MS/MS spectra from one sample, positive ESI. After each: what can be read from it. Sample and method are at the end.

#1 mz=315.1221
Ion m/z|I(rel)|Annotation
105.0345|36|C7H5O+ benzoyl
149.0601|100|C9H9O2+
150.0634|11|
Assignment: Likely Diethylene glycol dibenzoate, O=C(OCCOCCOC(=O)c1ccccc1)c1ccccc1 (C18H18O5, [M+H]+). A better scan would help confirm this. Estimated probability 0.83. Elutes at 3 s.
Possible structures for C18H18O5 [M+H]+ (probability): 83% Diethylene glycol dibenzoate, O=C(OCCOCCOC(=O)c1ccccc1)c1ccccc1; 17% not listed

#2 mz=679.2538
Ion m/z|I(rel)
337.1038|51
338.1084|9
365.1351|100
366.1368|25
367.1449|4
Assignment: Ranked ion formulas (unconfirmed): C40H39O10+, score 0.17. Elutes at 5 s.

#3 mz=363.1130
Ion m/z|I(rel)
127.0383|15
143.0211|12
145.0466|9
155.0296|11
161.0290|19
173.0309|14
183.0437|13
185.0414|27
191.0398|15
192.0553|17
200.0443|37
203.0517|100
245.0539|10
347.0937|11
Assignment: Ranked ion formulas (unconfirmed): C16H19N4O4S+, score 0.32. Elutes at 18 s.

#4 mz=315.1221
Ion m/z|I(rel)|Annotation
105.0337|31|C7H5O+ benzoyl
149.0598|100|C9H9O2+
150.0620|11|
Assignment: Likely Diethylene glycol dibenzoate, O=C(OCCOCCOC(=O)c1ccccc1)c1ccccc1 (C18H18O5, [M+H]+). A better scan would help confirm this. Estimated probability 0.83. Elutes at 35 s.
Possible structures for C18H18O5 [M+H]+ (probability): 83% Diethylene glycol dibenzoate, O=C(OCCOCCOC(=O)c1ccccc1)c1ccccc1; 17% not listed

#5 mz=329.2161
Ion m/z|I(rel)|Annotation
95.0851|10|C7H11+
105.0329|28|C7H5O+
116.0684|8|
137.0586|26|
149.0595|100|C9H9O2+
151.0766|17|C9H11O2+
155.1062|59|C9H15O2+
157.0653|8|C11H9O+
158.0931|16|C6H12N3O2+
175.1190|14|C6H15N4O2+
225.0865|10|
227.1070|9|
253.0824|12|
329.2154|29|C15H29N4O4+ (precursor)
Assignment: Likely formula C15H28N4O4 ([M+H]+, ion C15H29N4O4+). Class: Carboxylic acids and derivatives. A better scan would help confirm this. Estimated probability 0.92. Elutes at 198 s.
Possible structures for C15H28N4O4 [M+H]+ (probability): 10% CCCCCC(=O)CCC(=O)NC(CCCNC(=N)N)C(=O)O (in silico); 3% CC(C)CCC(=O)CCC(=O)NC(CCCNC(=N)N)C(=O)O (in silico); 87% not listed

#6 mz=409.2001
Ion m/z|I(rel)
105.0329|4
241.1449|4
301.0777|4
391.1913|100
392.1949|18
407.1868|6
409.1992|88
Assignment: Precursor loses H2O to 391.1913. Ranked ion formulas (unconfirmed): C25H29O5+, score 0.70; C20H29N2O7+, score 0.09. Assuming C25H29O5+: fragment formulas: 391.1913 C25H27O4+, 241.1449 C13H21O4+. Elutes at 163 s.

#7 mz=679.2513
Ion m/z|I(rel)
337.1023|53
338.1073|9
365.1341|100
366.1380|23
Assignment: Ranked ion formulas (unconfirmed): C40H39O10+, score 0.15. Elutes at 137 s.

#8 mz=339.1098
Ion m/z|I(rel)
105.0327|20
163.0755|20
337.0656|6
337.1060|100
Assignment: Tentatively Diethylene glycol dibenzoate, O=C(OCCOCCOC(=O)c1ccccc1)c1ccccc1 (C18H18O5, [M+Na]+). What was isolated is the M+2 isotope of that ion. Estimated probability 0.60. Elutes at 46 s.

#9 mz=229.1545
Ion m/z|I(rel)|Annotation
70.0684|19|
105.0343|22|C7H5O+
114.0569|13|C5H8NO2+
116.0679|6|
137.0622|5|
142.0866|100|C7H12NO2+ (loss of C4H9NO)
143.0917|10|
146.9954|8|
149.0576|24|
152.0378|6|
167.0706|9|
176.9832|7|
215.0195|6|
229.1538|98|C11H21N2O3+ (precursor)
Assignment: Ion formula C11H21N2O3+; adduct and structure open. A better scan would help confirm this. Estimated probability 0.97. Elutes at 23 s.
Possible structures (probability): 30% Tmap, CC(C(=O)N1CCCC1C(=O)[O-])[N+](C)(C)C as [M]+; 3% C[N+](C)(C)CCC(=O)N1CCCC1C(=O)O as [M]+ (in silico); 67% not listed

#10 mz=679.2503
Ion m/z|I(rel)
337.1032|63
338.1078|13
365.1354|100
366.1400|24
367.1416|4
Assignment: Ranked ion formulas (unconfirmed): C29H43O18+, score 0.08. Elutes at 75 s.

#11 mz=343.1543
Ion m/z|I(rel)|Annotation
105.0344|81|C7H5O+
106.0392|7|
149.0637|4|
163.0753|100|C10H11O2+
164.0766|6|
165.0896|5|C10H13O2+
181.0827|18|
183.1002|55|C10H15O3+
184.1025|6|
199.0652|5|
212.9853|4|
Assignment: Tentatively Di(propylene glycol) dibenzoate, CC(COCC(C)OC(=O)c1ccccc1)OC(=O)c1ccccc1 or a related isomer (C20H22O5, [M+H]+). Estimated probability 0.62. Elutes at 70 s.
Possible structures for C20H22O5 [M+H]+ (probability): 31% Di(propylene glycol) dibenzoate, CC(COCC(C)OC(=O)c1ccccc1)OC(=O)c1ccccc1; 20% 2-(2-benzoyloxypropoxy)propyl benzoate, CC(COC(=O)c1ccccc1)OCC(C)OC(=O)c1ccccc1; 10% 3-(3-benzoyloxypropoxy)propyl benzoate, O=C(OCCCOCCCOC(=O)c1ccccc1)c1ccccc1; 4% 3-(2-benzoyloxypropoxy)propyl benzoate, CC(COCCCOC(=O)c1ccccc1)OC(=O)c1ccccc1; 35% not listed

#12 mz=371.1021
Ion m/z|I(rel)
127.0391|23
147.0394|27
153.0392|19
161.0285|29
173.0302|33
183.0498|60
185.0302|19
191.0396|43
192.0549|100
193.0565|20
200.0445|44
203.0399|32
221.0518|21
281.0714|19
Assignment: Precursor loses C6H12O6 to 191.0396. Elutes at 18 s.

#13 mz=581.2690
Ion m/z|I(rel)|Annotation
133.0830|4|
167.0688|6|
265.1052|5|
265.1405|13|C13H22NaO4+
266.1409|3|
267.1552|79|C13H24NaO4+
268.1588|12|
337.1028|100|C18H18NaO5+
338.1033|20|
417.1524|4|
567.2915|5|
Assignment: Ion formula probably C31H42NaO9+. A better scan would help confirm this. Estimated probability 0.73. Elutes at 192 s.

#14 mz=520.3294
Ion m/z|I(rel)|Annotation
89.0603|58|C4H9O2+
105.0338|8|C7H5O+
133.0847|100|C6H13O3+
134.0903|12|
177.1110|40|C8H17O4+
219.0974|8|
221.1366|9|C10H21O5+
265.1375|9|
267.0428|9|
267.1597|8|C15H23O4+
281.1307|16|
337.1005|27|
503.3005|22|
504.3048|8|
Assignment: Likely undecaethylene glycol, OCCOCCOCCOCCOCCOCCOCCOCCOCCOCCOCCO (C22H46O12, [M+NH4]+). A better scan would help confirm this. Estimated probability 0.73. Elutes at 194 s.
Possible structures for C22H46O12 [M+NH4]+ (probability): 73% undecaethylene glycol, OCCOCCOCCOCCOCCOCCOCCOCCOCCOCCOCCO; 27% not listed

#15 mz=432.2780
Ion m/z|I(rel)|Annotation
89.0603|73|C4H9O2+
107.0699|7|C4H11O3+
132.9769|6|C3HO6+
133.0859|100|C6H13O3+
134.0880|8|
177.1116|40|C8H17O4+
190.9826|5|
203.0577|6|
213.0406|6|
219.0616|6|
231.0525|13|
249.0601|19|
257.0761|6|
415.2549|16|C18H39O10+ (loss of NH3)
Assignment: Likely Nonaethylene glycol, OCCOCCOCCOCCOCCOCCOCCOCCOCCO (C18H38O10, [M+NH4]+). Class: Organooxygen compounds. Estimated probability 0.83. Elutes at 179 s.
Possible structures for C18H38O10 [M+NH4]+ (probability): 83% Nonaethylene glycol, OCCOCCOCCOCCOCCOCCOCCOCCOCCO; 17% not listed

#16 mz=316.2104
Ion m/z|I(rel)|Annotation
102.0915|14|C5H12NO+
105.0338|40|C7H5O+
106.0392|5|
123.1170|6|C9H15+
149.0596|100|C9H9O2+
150.0630|12|
259.1114|3|
316.2111|3|C16H30NO5+ (precursor)
Assignment: Likely formula C16H29NO5 ([M+H]+, ion C16H30NO5+). A better scan would help confirm this. Estimated probability 0.80. Elutes at 143 s.
Possible structures for C16H29NO5 [M+H]+ (probability): 9% COC(=O)CCC(=O)OCCN1C(C)(C)CC(O)CC1(C)C; 3% CC1(C)CC(OC(=O)CCCC(=O)O)CC(C)(C)N1CCO (in silico); 88% not listed

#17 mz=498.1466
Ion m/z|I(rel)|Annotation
97.0302|5|C5H5O2+
153.0534|19|
154.0595|7|
167.0704|7|C9H11O3+
170.0558|8|
185.0805|100|
186.0842|10|
197.0792|13|
209.0827|11|
227.0891|7|
259.0648|7|C11H15O5S+
281.1050|8|
317.0850|7|
337.1074|7|
Assignment: Ion formula probably C19H29N3NaO9S+. Another ion of the same compound would help confirm this. Estimated probability 0.84. Elutes at 152 s.

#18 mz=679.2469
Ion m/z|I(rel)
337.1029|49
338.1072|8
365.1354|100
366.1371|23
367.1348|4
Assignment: Ranked ion formulas (unconfirmed): C29H43O18+, score 0.38. Elutes at 177 s.

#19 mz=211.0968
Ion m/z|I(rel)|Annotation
95.0512|12|C6H7O+
105.0347|100|C7H5O+
106.0550|5|
149.0607|42|C9H9O2+ (loss of C2H6O2)
Assignment: Tentatively 2-(2-Hydroxyethoxy)ethyl benzoate, O=C(OCCOCCO)c1ccccc1 (C11H14O4, [M+H]+). Class: Benzene and substituted derivatives. Estimated probability 0.55. Elutes at 10 s.
Possible structures for C11H14O4 [M+H]+ (probability): 55% 2-(2-Hydroxyethoxy)ethyl benzoate, O=C(OCCOCCO)c1ccccc1; 45% not listed

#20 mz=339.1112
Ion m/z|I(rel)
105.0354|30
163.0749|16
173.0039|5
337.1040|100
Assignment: Tentatively Diethylene glycol dibenzoate, O=C(OCCOCCOC(=O)c1ccccc1)c1ccccc1 (C18H18O5, [M+Na]+). What was isolated is the M+2 isotope of that ion. Estimated probability 0.69. Elutes at 82 s.

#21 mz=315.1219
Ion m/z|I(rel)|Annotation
105.0340|29|C7H5O+ benzoyl
149.0596|100|C9H9O2+
150.0629|11|
159.0654|5|C7H11O4+
216.1229|8|
Assignment: Likely Diethylene glycol dibenzoate, O=C(OCCOCCOC(=O)c1ccccc1)c1ccccc1 (C18H18O5, [M+H]+). A better scan would help confirm this. Estimated probability 0.83. Elutes at 96 s.
Possible structures for C18H18O5 [M+H]+ (probability): 83% Diethylene glycol dibenzoate, O=C(OCCOCCOC(=O)c1ccccc1)c1ccccc1; 17% not listed

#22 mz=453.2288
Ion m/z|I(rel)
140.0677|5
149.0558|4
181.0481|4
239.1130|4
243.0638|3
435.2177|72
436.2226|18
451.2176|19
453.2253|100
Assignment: Precursor loses H2O to 435.2177. Elutes at 173 s.

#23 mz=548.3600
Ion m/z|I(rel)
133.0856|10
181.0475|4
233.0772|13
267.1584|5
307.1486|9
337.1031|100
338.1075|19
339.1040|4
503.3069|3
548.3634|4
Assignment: Ion formula probably C24H54NO12+. A better scan would help confirm this. Some main peaks are unassigned, so the spectrum may be mixed. Elutes at 195 s.

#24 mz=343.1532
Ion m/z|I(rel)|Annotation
105.0344|98|C7H5O+
106.0386|10|
131.0077|5|
163.0766|100|C10H11O2+
164.0808|5|
Assignment: Tentatively Di(propylene glycol) dibenzoate, CC(COCC(C)OC(=O)c1ccccc1)OC(=O)c1ccccc1 (C20H22O5, [M+H]+). Class: Benzene and substituted derivatives. Estimated probability 0.61. Elutes at 2 s.
Possible structures for C20H22O5 [M+H]+ (probability): 61% Di(propylene glycol) dibenzoate, CC(COCC(C)OC(=O)c1ccccc1)OC(=O)c1ccccc1; 11% 2-(2-benzoyloxypropoxy)propyl benzoate, CC(COC(=O)c1ccccc1)OCC(C)OC(=O)c1ccccc1; 10% 3-(3-benzoyloxypropoxy)propyl benzoate, O=C(OCCCOCCCOC(=O)c1ccccc1)c1ccccc1; 9% 2-(1-benzoyloxypropan-2-yloxy)propyl benzoate, CC(COC(=O)c1ccccc1)OC(C)COC(=O)c1ccccc1; 9% not listed

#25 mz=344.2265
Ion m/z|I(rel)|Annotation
89.0615|13|C4H9O2+
105.0331|79|C7H5O+
106.0358|8|
133.0858|23|C6H13O3+
163.0755|100|C10H11O2+
164.0774|9|
177.1112|8|C8H17O4+
185.0827|5|C9H13O4+
189.0414|5|
328.2166|6|
Assignment: Likely heptaethylene glycol, OCCOCCOCCOCCOCCOCCOCCO (C14H30O8, [M+NH4]+). Class: Organooxygen compounds. Estimated probability 0.87. Elutes at 158 s.
Possible structures for C14H30O8 [M+NH4]+ (probability): 87% heptaethylene glycol, OCCOCCOCCOCCOCCOCCOCCO; 13% not listed

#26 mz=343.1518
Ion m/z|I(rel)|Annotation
105.0346|79|C7H5O+
106.0366|11|
163.0748|100|C10H11O2+
164.0768|14|
215.0231|5|
Assignment: Tentatively Di(propylene glycol) dibenzoate, CC(COCC(C)OC(=O)c1ccccc1)OC(=O)c1ccccc1 (C20H22O5, [M+H]+). Class: Benzene and substituted derivatives. Estimated probability 0.61. Elutes at 126 s.
Possible structures for C20H22O5 [M+H]+ (probability): 61% Di(propylene glycol) dibenzoate, CC(COCC(C)OC(=O)c1ccccc1)OC(=O)c1ccccc1; 11% 2-(2-benzoyloxypropoxy)propyl benzoate, CC(COC(=O)c1ccccc1)OCC(C)OC(=O)c1ccccc1; 10% 3-(3-benzoyloxypropoxy)propyl benzoate, O=C(OCCCOCCCOC(=O)c1ccccc1)c1ccccc1; 9% 2-(1-benzoyloxypropan-2-yloxy)propyl benzoate, CC(COC(=O)c1ccccc1)OC(C)COC(=O)c1ccccc1; 9% not listed

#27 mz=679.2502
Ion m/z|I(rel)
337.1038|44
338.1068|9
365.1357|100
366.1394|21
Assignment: Ranked ion formulas (unconfirmed): C29H43O18+, score 0.10. Elutes at 41 s.

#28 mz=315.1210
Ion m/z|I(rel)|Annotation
105.0338|30|C7H5O+ benzoyl
149.0597|100|C9H9O2+
150.0619|10|
Assignment: Likely Diethylene glycol dibenzoate, O=C(OCCOCCOC(=O)c1ccccc1)c1ccccc1 (C18H18O5, [M+H]+). A better scan would help confirm this. Estimated probability 0.78. Elutes at 165 s.
Possible structures for C18H18O5 [M+H]+ (probability): 78% Diethylene glycol dibenzoate, O=C(OCCOCCOC(=O)c1ccccc1)c1ccccc1; 22% not listed

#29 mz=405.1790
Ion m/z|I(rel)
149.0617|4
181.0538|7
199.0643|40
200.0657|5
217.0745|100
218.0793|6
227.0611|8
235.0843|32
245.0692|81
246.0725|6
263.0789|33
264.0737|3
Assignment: Ranked ion formulas (unconfirmed): C19H25N4O6+, score 0.16. Elutes at 60 s.

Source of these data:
Organism or sample type: Homo sapiens
Acquired on: maXis
Preparation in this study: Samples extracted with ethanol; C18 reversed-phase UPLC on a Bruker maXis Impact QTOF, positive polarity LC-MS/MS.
Clinical group: healthy late preterm infant
Material: skin swab
Method: C18 RP-UPLC maXis Impact positive mode
